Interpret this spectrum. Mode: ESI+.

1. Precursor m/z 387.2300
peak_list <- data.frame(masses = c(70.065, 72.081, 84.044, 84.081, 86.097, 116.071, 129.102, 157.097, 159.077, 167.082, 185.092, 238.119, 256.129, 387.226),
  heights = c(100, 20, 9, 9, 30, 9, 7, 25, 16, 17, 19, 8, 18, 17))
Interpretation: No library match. Ranked ion formulas (unconfirmed): C19H35N2O4S+ (score 0.13, explains 97%). Fragments with one fitting formula: 116.071 C5H10NO2+, 86.097 C5H12N+, 84.081 C5H10N+, 84.044 C4H6NO+, 72.081 C4H10N+, 70.065 C4H8N+. tR 1.2 min.

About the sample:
Species: Mus musculus
Mass spectrometer: Q Exactive
Preparation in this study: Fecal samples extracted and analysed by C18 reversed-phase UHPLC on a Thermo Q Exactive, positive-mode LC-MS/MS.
Treatment: control (no sleep disruption)
Medium: regular chow diet
Method: C18 RP UHPLC, Q Exactive, positive mode
Latitude and longitude as deposited: 42.06 N, 87.67 W
Material: feces
Time: day 2 of sleep disruption
Strain: C57BL/6N
Data set: ONR MouseStudy
